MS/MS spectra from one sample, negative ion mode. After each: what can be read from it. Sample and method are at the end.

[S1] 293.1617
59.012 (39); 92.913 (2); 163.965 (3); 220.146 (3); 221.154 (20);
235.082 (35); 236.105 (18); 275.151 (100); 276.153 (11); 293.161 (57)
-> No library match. Tentative formulas, best first: C14H21N4O3- (83% of fragment height). If right, neutral C14H22N4O3, [M-H]-. Losses from the precursor: H2O to 275.151. Small ions: 59.012 C2H3O2-. Retention time: 834 s. Energy setting: 30.

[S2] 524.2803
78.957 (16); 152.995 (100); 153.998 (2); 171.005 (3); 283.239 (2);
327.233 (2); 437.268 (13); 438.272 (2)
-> Assigned ions: 152.995 C3H6O5P-, 78.957 O3P-. Ion C27H43NO7P-, likely [M-H]- of C27H44NO7P; structure open. Likely class: Glycerophospholipids. The spectrum may be mixed. Retention time: 834 s. Energy setting: 30.

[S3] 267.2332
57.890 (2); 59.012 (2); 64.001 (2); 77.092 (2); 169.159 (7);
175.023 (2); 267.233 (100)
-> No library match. Tentative formulas, best first: C17H31O2- (45% of fragment height). Small ions: 59.012 C2H3O2-. Retention time: 837 s. Energy setting: 30.

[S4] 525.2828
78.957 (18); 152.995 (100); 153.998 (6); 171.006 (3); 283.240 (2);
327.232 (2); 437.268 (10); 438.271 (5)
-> Ion C27H43NO7P-, likely [M-H]- of C27H44NO7P; structure open. Likely class: Glycerophospholipids. The selected precursor is its M+1 isotope peak. The spectrum may be mixed. Retention time: 834 s. Energy setting: 30.

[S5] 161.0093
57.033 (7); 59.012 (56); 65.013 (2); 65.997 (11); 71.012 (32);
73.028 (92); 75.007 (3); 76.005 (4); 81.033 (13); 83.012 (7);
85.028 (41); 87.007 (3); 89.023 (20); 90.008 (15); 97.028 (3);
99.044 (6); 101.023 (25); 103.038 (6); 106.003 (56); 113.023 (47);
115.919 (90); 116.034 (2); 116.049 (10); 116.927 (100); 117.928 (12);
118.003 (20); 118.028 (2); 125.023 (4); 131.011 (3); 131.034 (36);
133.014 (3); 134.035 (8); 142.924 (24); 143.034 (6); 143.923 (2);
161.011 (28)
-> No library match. No formula scored well. Small ions: 73.028 C3H5O2-, 71.012 C3H3O2-, 59.012 C2H3O2-. The spectrum may be mixed. Retention time: 835 s. Energy setting: 30.

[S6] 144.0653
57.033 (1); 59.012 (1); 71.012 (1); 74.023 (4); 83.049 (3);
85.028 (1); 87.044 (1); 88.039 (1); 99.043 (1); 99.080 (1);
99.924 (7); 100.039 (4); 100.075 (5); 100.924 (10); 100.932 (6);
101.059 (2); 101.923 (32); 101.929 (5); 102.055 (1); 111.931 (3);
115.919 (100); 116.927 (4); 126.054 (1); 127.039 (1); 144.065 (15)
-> Fragment formulas: 100.075 C5H10NO-, 100.039 C4H6NO2-, 74.023 C2H4NO2-. Ion C6H10NO3-, likely [M-H]- of C6H11NO3; structure open. Some main peaks are unassigned, so the spectrum may be mixed. The spectrum may be mixed. Retention time: 834 s. Energy setting: 30.

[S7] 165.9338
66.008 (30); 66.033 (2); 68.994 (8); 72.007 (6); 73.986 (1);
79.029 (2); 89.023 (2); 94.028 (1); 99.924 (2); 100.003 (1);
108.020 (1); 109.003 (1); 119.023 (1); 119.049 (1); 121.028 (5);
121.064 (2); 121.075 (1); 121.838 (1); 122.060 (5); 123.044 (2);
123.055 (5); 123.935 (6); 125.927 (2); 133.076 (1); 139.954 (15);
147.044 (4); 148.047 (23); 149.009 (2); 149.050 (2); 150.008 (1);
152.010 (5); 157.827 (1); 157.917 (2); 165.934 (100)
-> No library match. No formula scored well. Retention time: 833 s. Energy setting: 30.

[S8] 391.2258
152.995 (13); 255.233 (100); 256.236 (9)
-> Fragments: 255.233 C16H31O2-, 152.995 C3H6O5P-. Ion C19H36O6P-, likely [M-H]- of C19H37O6P; structure open. Likely class: Glycerophospholipids. Retention time: 832 s. Energy setting: 30.
Chance of each structure for C19H37O6P [M-H]-: CPA(16:0/0:0), CCCCCCCCCCCCCCCC(=O)OCC1COP(=O)(O)O1 (48%); none of these (52%)

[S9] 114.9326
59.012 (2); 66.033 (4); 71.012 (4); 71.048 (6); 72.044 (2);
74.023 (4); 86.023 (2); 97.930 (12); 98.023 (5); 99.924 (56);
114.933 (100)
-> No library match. No formula scored well. Retention time: 837 s. Energy setting: 30.

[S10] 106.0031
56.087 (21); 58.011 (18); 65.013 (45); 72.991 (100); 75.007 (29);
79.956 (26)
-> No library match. No formula scored well. Retention time: 835 s. Energy setting: 30.

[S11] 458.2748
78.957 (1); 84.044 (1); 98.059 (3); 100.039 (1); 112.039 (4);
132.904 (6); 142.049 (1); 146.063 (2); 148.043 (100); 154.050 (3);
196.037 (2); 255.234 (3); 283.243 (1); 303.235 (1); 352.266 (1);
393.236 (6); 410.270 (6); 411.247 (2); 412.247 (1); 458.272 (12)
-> Ion C27H40NO3S-, likely [M-H]- of C27H41NO3S; structure open. Likely class: Carboxylic acids and derivatives. Retention time: 834 s. Energy setting: 30.

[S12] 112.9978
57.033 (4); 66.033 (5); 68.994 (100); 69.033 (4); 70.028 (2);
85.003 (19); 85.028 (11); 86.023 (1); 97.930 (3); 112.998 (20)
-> Ion C3HN2O3-, likely [M-H]- of C3H2N2O3; structure open. The spectrum may be mixed. Retention time: 837 s. Energy setting: 30.

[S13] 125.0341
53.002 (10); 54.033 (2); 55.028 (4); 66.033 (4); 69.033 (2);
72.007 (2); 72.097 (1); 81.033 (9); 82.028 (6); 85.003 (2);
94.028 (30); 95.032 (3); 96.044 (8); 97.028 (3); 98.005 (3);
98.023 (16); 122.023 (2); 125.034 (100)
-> Peaks explained: 98.023 C4H4NO2-, 53.002 C3HO-. Ion C5H5N2O2-, likely [M-H]- of C5H6N2O2; structure open. Retention time: 833 s. Energy setting: 30.

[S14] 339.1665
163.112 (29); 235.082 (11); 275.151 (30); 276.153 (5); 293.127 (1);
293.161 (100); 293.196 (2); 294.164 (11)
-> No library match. Tentative formulas, best first: C15H23N4O5- (96% of fragment height); C15H31O4S2- (93% of fragment height). Losses from the precursor: CH2O2 to 293.161, CH2O2 + H2O to 275.151. Retention time: 832 s. Energy setting: 30.

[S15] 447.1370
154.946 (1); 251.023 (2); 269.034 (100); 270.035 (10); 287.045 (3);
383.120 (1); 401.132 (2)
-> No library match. Tentative formulas, best first: C25H23N2O4S- (95% of fragment height); C16H23N4O11- (95% of fragment height); C22H27N2O4S2- (100% of fragment height). Retention time: 832 s. Energy setting: 30.

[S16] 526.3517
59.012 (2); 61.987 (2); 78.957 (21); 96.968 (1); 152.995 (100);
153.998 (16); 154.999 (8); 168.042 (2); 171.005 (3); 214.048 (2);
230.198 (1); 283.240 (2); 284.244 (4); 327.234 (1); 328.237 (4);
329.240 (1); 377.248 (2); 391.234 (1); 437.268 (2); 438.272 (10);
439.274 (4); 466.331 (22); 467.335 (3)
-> Ion C25H53NO8P-, likely [M+HCOO]- of C24H52NO6P; structure open. Likely class: Glycerophospholipids. This scan alone may not settle the call. The spectrum may be mixed. Retention time: 835 s. Energy setting: 30.

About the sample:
Sample origin: Mus musculus
Instrument: Thermo Q Exactive Orbitrap
Preparation in this study: 20 mg kidney homogenized in cold methanol with 2-chlorophenylalanine, filtered; HSS T3 reversed-phase UPLC, Q Exactive Orbitrap, positive and negative modes.
Material: kidney
Method: negative mode
Treatment: unilateral ischemia-reperfusion (UIR)
Strain: C57BL/6
Time: day 21 after surgery
Title: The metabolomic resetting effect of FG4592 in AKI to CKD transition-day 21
